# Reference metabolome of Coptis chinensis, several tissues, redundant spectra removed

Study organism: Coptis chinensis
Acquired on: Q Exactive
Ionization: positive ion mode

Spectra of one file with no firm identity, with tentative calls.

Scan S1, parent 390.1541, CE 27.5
medium	243.066 [C14H11O4+ (C6H13NO3 lost)] / 254.058 [C15H10O4+•] / 285.076 [C16H13O5+ (C4H11NO2 lost)] / 295.059 [C17H11O5+ (C3H13NO2 lost)] / 330.074 [C17H14O7+•] / 334.108
strong	58.066 [C3H8N+] / 269.081 [C16H13O4+ (C4H11NO3 lost)] / 345.096 [C18H17O7+ (C2H7N lost)] / 390.154 [C20H24NO7+ (precursor)]
What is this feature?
C20H24NO7+; most likely C20H23NO7 as [M+H]+. No structure assigned. Estimated probability 0.85.

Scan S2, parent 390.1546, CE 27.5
medium	84.082 [C5H10N+] / 239.070 [C15H11O3+ (C5H13NO4 lost)] / 255.089 [C15H13NO3+•] / 257.081 [C15H13O4+ (C5H11NO3 lost)] / 270.052 [C15H10O5+•]
strong	58.066 [C3H8N+] / 267.065 / 285.076 [C16H13O5+ (C4H11NO2 lost)] / 314.102 [C17H16NO5+ (C3H8O2 lost)] / 390.157 [C20H24NO7+ (precursor)]
Identity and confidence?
C20H24NO7+; most likely C20H23NO7 as [M+H]+. No structure assigned. Estimated probability 0.84.

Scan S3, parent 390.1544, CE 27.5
medium	243.065 [C14H11O4+ (C6H13NO3 lost)] / 254.057 [C15H10O4+•] / 271.060 [C15H11O5+ (C5H13NO2 lost)] / 285.075 [C16H13O5+ (C4H11NO2 lost)] / 295.061 [C17H11O5+ (C3H13NO2 lost)] / 330.073 [C17H14O7+•]
strong	58.066 [C3H8N+] / 269.081 [C16H13O4+ (C4H11NO3 lost)] / 345.097 [C18H17O7+ (C2H7N lost)] / 390.155 [C20H24NO7+ (precursor)]
Annotation?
C20H24NO7+; most likely C20H23NO7 as [M+H]+. No structure assigned. Estimated probability 0.89.

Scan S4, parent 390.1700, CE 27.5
weak	279.127
medium	241.074 [C14H11NO3+•] / 259.085 / 313.148 / 331.158 [C22H21NO2+•] / 349.169 [C22H23NO3+•] / 360.085 / 367.180
strong	320.092 [C19H14NO4+ (C5H10 lost)] / 390.171 [C24H24NO4+ (precursor)]
Best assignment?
C24H24NO4+; most likely C24H24NO4 as [M]+. No structure assigned. Estimated probability 0.76.
Ranked candidates for C24H24NO4 [M]+: CCCCC[n+]1cc2c3c(ccc2c2c1-c1cc4c(cc1CC2)OCO4)OCO3 (in silico), p=11% | other, p=89%

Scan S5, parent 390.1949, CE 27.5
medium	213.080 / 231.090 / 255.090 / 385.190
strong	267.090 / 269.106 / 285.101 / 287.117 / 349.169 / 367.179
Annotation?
Reads as metal adduct ion. Estimated probability 0.69.

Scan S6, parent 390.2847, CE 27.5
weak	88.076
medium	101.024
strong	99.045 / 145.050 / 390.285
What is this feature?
Small ions: 101.024 C4H5O3+, 99.045 C5H7O2+.

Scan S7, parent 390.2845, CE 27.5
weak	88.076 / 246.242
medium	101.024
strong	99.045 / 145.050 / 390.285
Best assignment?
Small ions: 145.050 C6H9O4+, 101.024 C4H5O3+, 99.045 C5H7O2+.

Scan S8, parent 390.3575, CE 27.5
weak	57.071 [C4H9+] / 71.086 / 240.268 [C16H34N+ (C6H14O4 lost)] / 266.284
medium	70.066 [C4H8N+] / 132.102 [C6H14NO2+] / 146.118 [C7H16NO2+] / 284.294 [C18H38NO+ (C4H10O3 lost)]
strong	328.321 [C20H42NO2+ (C2H6O2 lost)] / 390.358 [C22H48NO4+ (precursor)]
Which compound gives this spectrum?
Likely CCCCCCCCCCCCCCN(CCOCCO)CCOCCO or a close isomer (C22H47NO4, [M+H]+). Estimated probability 0.75.
Ranked candidates for C22H47NO4 [M+H]+: CCCCCCCCCCCCCCN(CCOCCO)CCOCCO, p=75% | other, p=25%

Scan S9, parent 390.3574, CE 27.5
weak	57.071 [C4H9+] / 102.092 [C5H12NO+] / 240.269 [C16H34N+ (C6H14O4 lost)]
medium	70.066 [C4H8N+] / 88.076 [C4H10NO+] / 132.102 [C6H14NO2+] / 146.118 [C7H16NO2+] / 284.295 [C18H38NO+ (C4H10O3 lost)]
strong	328.321 [C20H42NO2+ (C2H6O2 lost)] / 390.358 [C22H48NO4+ (precursor)]
Best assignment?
Likely CCCCCCCCCCCCCCN(CCOCCO)CCOCCO or a close isomer (C22H47NO4, [M+H]+). Estimated probability 0.75.
Ranked candidates for C22H47NO4 [M+H]+: CCCCCCCCCCCCCCN(CCOCCO)CCOCCO, p=75% | other, p=25%

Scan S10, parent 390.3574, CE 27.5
weak	57.071 [C4H9+] / 86.097 / 88.076 [C4H10NO+] / 102.056
medium	70.066 [C4H8N+] / 132.102 [C6H14NO2+] / 146.118 [C7H16NO2+] / 284.294 [C18H38NO+ (C4H10O3 lost)]
strong	328.321 [C20H42NO2+ (C2H6O2 lost)] / 390.358 [C22H48NO4+ (precursor)]
Best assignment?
Likely CCCCCCCCCCCCCCN(CCOCCO)CCOCCO or a close isomer (C22H47NO4, [M+H]+). Estimated probability 0.75.
Ranked candidates for C22H47NO4 [M+H]+: CCCCCCCCCCCCCCN(CCOCCO)CCOCCO, p=75% | other, p=25%

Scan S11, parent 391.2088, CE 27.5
weak	83.086 [C6H11+] / 90.038 / 95.068 / 133.923 / 209.112 / 266.711 / 369.005
medium	149.023 [C8H5O3+]
strong	391.208 [C20H32NaO6+ (precursor)]
Which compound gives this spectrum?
Best ion formula, uncertain: C20H32NaO6+. Estimated probability 0.82.

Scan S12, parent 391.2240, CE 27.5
medium	67.055 [C5H7+] / 69.071 [C5H9+] / 83.086 [C6H11+] / 95.086 [C7H11+] / 121.101 [C9H13+] / 135.117 [C10H15+]
strong	81.071 [C6H9+] / 98.985 [H4O4P+] / 155.010 [C3H8O5P+] / 237.221 [C16H29O+ (C3H7O5P lost)]
Which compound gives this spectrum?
Best ion formula, uncertain: C19H36O6P+. Estimated probability 0.56.

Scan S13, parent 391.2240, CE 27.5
medium	67.055 [C5H7+] / 69.071 [C5H9+] / 83.086 [C6H11+] / 95.086 [C7H11+] / 121.101 [C9H13+] / 135.117 [C10H15+]
strong	81.071 [C6H9+] / 98.985 [H4O4P+] / 155.010 [C3H8O5P+] / 237.221 [C16H29O+ (C3H7O5P lost)]
Best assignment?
Best ion formula, uncertain: C19H36O6P+. Estimated probability 0.56.

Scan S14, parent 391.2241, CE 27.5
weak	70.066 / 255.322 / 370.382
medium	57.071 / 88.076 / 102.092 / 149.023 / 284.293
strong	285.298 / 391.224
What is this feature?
Small ions: 102.092 C5H12NO+, 88.076 C4H10NO+.

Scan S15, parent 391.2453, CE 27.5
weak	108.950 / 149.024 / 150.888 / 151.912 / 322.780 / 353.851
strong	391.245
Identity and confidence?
Best ion formula, uncertain: C21H36NaO5+.

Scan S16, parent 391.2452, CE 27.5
weak	71.086 [C5H11+] / 101.906 / 129.979 / 149.024 [C8H5O3+] / 158.197
strong	391.246 [C21H36NaO5+ (precursor)]
Which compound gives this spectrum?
C21H36NaO5+; most likely C21H36O5 as [M+Na]+. No structure assigned. Estimated probability 0.73.
Ranked candidates for C21H36O5 [M+Na]+: CCCCCCCc1ccc(OCCOCCOCCOCCO)cc1 (in silico), p=11% | OCCCCCCCCCc1ccc(OCCOCCOCCO)cc1 (in silico), p=4% | other, p=85%

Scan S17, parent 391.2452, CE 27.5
weak	81.071 [C6H9+] / 91.055 [C7H7+] / 95.086 [C7H11+] / 99.045 [C5H7O2+] / 101.024 [C4H5O3+] / 105.070 [C8H9+]
medium	145.049 [C6H9O4+] / 146.053 / 149.024 [C8H5O3+]
strong	391.245 [C21H36NaO5+ (precursor)]
Which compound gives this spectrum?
Best ion formula, uncertain: C21H36NaO5+. Estimated probability 0.63.
Ranked candidates for C21H36O5 [M+Na]+: CC(C)OCC(=O)C=CC1CCC2(OCCO2)C1CCCCCCCO, p=12% | other, p=88%

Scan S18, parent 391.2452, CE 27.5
weak	94.062 / 121.101 [C9H13+] / 155.011 / 192.159 / 197.878 / 278.715
medium	98.985 / 149.024 [C8H5O3+] / 361.090
strong	391.245 [C21H36NaO5+ (precursor)]
What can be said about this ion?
Best ion formula, uncertain: C21H36NaO5+. Estimated probability 0.52.
Ranked candidates for C21H36O5 [M+Na]+: CCCCCCCc1ccc(OCCOCCOCCOCCO)cc1 (in silico), p=12% | other, p=88%

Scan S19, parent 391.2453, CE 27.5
weak	81.070 [C6H9+] / 93.070 [C7H9+] / 105.070 [C8H9+] / 107.086 [C8H11+] / 133.101 [C10H13+] / 149.023 [C8H5O3+] / 275.203 / 373.235 [C21H34NaO4+ (H2O lost)]
medium	350.200
strong	391.245 [C21H36NaO5+ (precursor)]
What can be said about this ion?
C21H36NaO5+; most likely C21H36O5 as [M+Na]+. No structure assigned. Estimated probability 0.73.

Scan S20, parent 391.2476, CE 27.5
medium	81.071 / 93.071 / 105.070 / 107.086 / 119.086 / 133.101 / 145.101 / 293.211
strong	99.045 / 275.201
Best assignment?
Tentative formulas, best first: C23H35O5+ (score 0.79, explains 88%). Under C23H35O5+: assigned ions: 293.211 C18H29O3+, 275.201 C18H27O2+, 145.101 C11H13+, 133.101 C10H13+, 119.086 C9H11+, 107.086 C8H11+, 105.070 C8H9+, 99.045 C5H7O2+, 93.071 C7H9+, 81.071 C6H9+.

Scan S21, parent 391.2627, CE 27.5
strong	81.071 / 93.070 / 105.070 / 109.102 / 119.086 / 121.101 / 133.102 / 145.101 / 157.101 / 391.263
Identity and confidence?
Tentative formulas, best first: C27H35O2+ (score 0.85, explains 95%); C19H39N2O4S+ (score 0.13, explains 95%). Under C27H35O2+: assigned ions: 157.101 C12H13+, 145.101 C11H13+, 133.102 C10H13+, 121.101 C9H13+, 119.086 C9H11+, 109.102 C8H13+, 105.070 C8H9+, 93.070 C7H9+, 81.071 C6H9+.

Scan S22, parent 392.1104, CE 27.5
weak	153.055 [C8H9O3+] / 316.059 / 318.075 / 376.156
medium	349.092 [C18H16NNaO5+•]
strong	364.116 [C19H19NNaO5+ (CO lost)] / 392.110 [C20H19NNaO6+ (precursor)]
Best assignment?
Best ion formula, uncertain: C20H19NNaO6+. Estimated probability 0.81.

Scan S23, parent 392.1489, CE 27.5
weak	153.055 [C8H9O3+] / 332.128 [C21H18NO3+ (C2H4O2 lost)] / 334.107 [C20H16NO4+ (C3H6O lost)] / 344.092 [C21H14NO4+ (C2H8O lost)] / 377.126 [C22H19NO5+•]
medium	320.091
strong	348.087 [C20H14NO5+ (C3H8 lost)] / 360.123 [C22H18NO4+ (CH4O lost)] / 362.102 [C21H16NO5+ (C2H6 lost)] / 392.149 [C23H22NO5+ (precursor)]
Annotation?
C23H22NO5+; most likely C23H22NO5 as [M]+. No structure assigned. Estimated probability 0.71.
Ranked candidates for C23H22NO5 [M]+: CCC(=O)c1c2[n+](cc3c(OC)c(OC)ccc13)CCc1cc3c(cc1-2)OCO3 (in silico), p=11% | other, p=89%

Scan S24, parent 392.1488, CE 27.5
weak	334.107 [C20H16NO4+ (C3H6O lost)] / 344.092 [C21H14NO4+ (C2H8O lost)] / 346.108 [C21H16NO4+ (C2H6O lost)] / 348.123 [C21H18NO4+ (C2H4O lost)]
medium	320.091 [C19H14NO4+ (C4H8O lost)] / 377.126 [C22H19NO5+•]
strong	348.086 [C20H14NO5+ (C3H8 lost)] / 360.123 [C22H18NO4+ (CH4O lost)] / 362.102 [C21H16NO5+ (C2H6 lost)] / 392.149 [C23H22NO5+ (precursor)]
Annotation?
C23H22NO5+; most likely C23H22NO5 as [M]+. No structure assigned. Estimated probability 0.71.
Ranked candidates for C23H22NO5 [M]+: CCC(=O)c1c2[n+](cc3c(OC)c(OC)ccc13)CCc1cc3c(cc1-2)OCO3 (in silico), p=11% | other, p=89%

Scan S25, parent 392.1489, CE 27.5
weak	330.113 [C21H16NO3+ (C2H6O2 lost)] / 332.127 [C21H18NO3+ (C2H4O2 lost)] / 334.106 / 344.091 [C21H14NO4+ (C2H8O lost)]
medium	320.092 [C19H14NO4+ (C4H8O lost)] / 348.086 [C20H14NO5+ (C3H8 lost)] / 377.126 [C22H19NO5+•]
strong	360.123 [C22H18NO4+ (CH4O lost)] / 362.102 [C21H16NO5+ (C2H6 lost)] / 392.149 [C23H22NO5+ (precursor)]
What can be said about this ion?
C23H22NO5+; most likely C23H22NO5 as [M]+. No structure assigned. Estimated probability 0.71.
Ranked candidates for C23H22NO5 [M]+: CCC(=O)c1c2[n+](cc3c(OC)c(OC)ccc13)CCc1cc3c(cc1-2)OCO3 (in silico), p=11% | other, p=89%

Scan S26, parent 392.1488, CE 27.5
weak	153.055 [C8H9O3+] / 334.107 [C20H16NO4+ (C3H6O lost)] / 344.092 [C21H14NO4+ (C2H8O lost)] / 376.119 [C22H18NO5+ (CH4 lost)]
medium	320.092 [C19H14NO4+ (C4H8O lost)] / 348.086 [C20H14NO5+ (C3H8 lost)] / 377.125 [C22H19NO5+•]
strong	360.123 [C22H18NO4+ (CH4O lost)] / 362.102 [C21H16NO5+ (C2H6 lost)] / 392.149 [C23H22NO5+ (precursor)]
Which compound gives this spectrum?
C23H22NO5+; most likely C23H22NO5 as [M]+. No structure assigned. Estimated probability 0.71.
Ranked candidates for C23H22NO5 [M]+: CCC(=O)c1c2[n+](cc3c(OC)c(OC)ccc13)CCc1cc3c(cc1-2)OCO3 (in silico), p=11% | other, p=89%

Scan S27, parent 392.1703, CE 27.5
weak	99.044 [C5H7O2+] / 210.113 [C11H16NO3+ (C9H10O4 lost)] / 212.128 / 230.138 / 275.092 [C15H15O5+ (C5H11NO2 lost)]
medium	86.097 [C5H12N+] / 374.184
strong	58.066 [C3H8N+] / 392.170 [C20H26NO7+ (precursor)]
What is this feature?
Best ion formula, uncertain: C20H26NO7+. Estimated probability 0.60.

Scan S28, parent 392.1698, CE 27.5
medium	58.066 [C3H8N+] / 223.075 / 239.070 / 269.081 / 271.060 / 271.097 [C16H15O4+ (C4H11NO3 lost)] / 279.065 [C17H11O4+ (C3H15NO3 lost)] / 329.102 [C18H17O6+ (C2H9NO lost)]
strong	267.065 / 392.170 [C20H26NO7+ (precursor)]
What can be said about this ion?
Best ion formula, uncertain: C20H26NO7+. Estimated probability 0.78.

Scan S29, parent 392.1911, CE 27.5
medium	120.045 [C7H6NO+] / 212.128 [C11H18NO3+ (C6H12O6 lost)] / 392.190 [C17H30NO9+ (precursor)]
strong	86.097 [C5H12N+] / 99.044 [C5H7O2+] / 125.047 [C6H7NO2+•] / 194.118 [C11H16NO2+ (C6H14O7 lost)] / 230.139 [C11H20NO4+ (C6H10O5 lost)] / 356.170 [C17H26NO7+ (2 H2O lost)] / 374.181 [C17H28NO8+ (H2O lost)]
What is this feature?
C17H30NO9+; most likely C17H29NO9 as [M+H]+. No structure assigned. Estimated probability 0.84.

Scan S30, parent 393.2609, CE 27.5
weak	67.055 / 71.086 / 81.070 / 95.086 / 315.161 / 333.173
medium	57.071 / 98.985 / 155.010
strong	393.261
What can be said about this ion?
Small ions: 95.086 C7H11+, 81.070 C6H9+, 67.055 C5H7+.

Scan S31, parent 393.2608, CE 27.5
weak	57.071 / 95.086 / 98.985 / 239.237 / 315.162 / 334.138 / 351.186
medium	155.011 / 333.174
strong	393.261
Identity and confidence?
Small ions: 95.086 C7H11+.

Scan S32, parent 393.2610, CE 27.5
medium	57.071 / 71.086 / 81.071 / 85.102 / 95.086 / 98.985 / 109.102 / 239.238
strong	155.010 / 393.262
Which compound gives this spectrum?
Small ions: 109.102 C8H13+, 95.086 C7H11+, 85.102 C6H13+, 71.086 C5H11+.

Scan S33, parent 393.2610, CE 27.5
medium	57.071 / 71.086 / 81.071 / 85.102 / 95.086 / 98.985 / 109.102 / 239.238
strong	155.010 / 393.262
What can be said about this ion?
Small ions: 109.102 C8H13+, 95.086 C7H11+, 85.102 C6H13+, 71.086 C5H11+.

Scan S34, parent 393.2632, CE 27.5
medium	95.086 [C7H11+] / 99.081 [C6H11O+] / 161.132 [C12H17+] / 179.143 [C12H19O+]
strong	71.086 [C5H11+] / 81.071 [C6H9+] / 93.070 [C7H9+] / 99.045 [C5H7O2+] / 151.112 [C10H15O+] / 277.216 [C18H29O2+ (C5H8O3 lost)]
Which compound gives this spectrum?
Best ion formula, uncertain: C23H37O5+. Estimated probability 0.79.
